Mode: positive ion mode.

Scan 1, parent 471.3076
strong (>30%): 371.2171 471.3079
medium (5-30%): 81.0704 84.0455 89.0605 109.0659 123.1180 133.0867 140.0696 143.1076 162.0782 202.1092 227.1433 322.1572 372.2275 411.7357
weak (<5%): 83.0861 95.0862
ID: Best ion formula, uncertain: C24H43N2O7+. A better scan would help confirm this. RT = 222 s.
Annotated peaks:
81.0704 = C6H9+
83.0861 = C6H11+
95.0862 = C7H11+
143.1076 = C8H15O2+
162.0782 = C9H10N2O+•
202.1092 = C12H14N2O+•
227.1433 = C16H19O+
371.2171 = C18H31N2O6+ loss of C6H12O
471.3079 = C24H43N2O7+ (precursor)

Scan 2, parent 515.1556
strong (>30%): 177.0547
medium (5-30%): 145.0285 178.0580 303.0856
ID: Ion C26H27O11+, likely [M+H]+ of C26H26O11; structure open. Likely class: Cinnamic acids and derivatives. RT = 223 s.
Possible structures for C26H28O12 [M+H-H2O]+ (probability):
COc1cc(C=CC(=O)OC2C(O)C(O)C(O)C(OC(=O)C=Cc3ccc(O)c(OC)c3)C2O)ccc1O, p=9%
COc1cc(C=CC(=O)OC2C(O)C(O)C(OC(=O)C=Cc3ccc(O)c(OC)c3)C(O)C2O)ccc1O, p=6%
something else, p=85%
Annotated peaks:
145.0285 = C9H5O2+
177.0547 = C10H9O3+
303.0856 = C16H15O6+

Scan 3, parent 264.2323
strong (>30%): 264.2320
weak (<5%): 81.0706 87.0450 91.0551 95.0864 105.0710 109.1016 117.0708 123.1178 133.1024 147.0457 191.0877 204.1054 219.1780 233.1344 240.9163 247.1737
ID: Best ion formula, uncertain: C17H30NO+. A better scan would help confirm this. RT = 224 s

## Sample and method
Source: Zea mays
Instrument: Q-Exactive
Preparation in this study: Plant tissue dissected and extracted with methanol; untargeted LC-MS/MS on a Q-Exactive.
Treatment: untreated control
Extract: methanol
Material: corn plant tissue
Project: Corn-Bacillus Interaction V
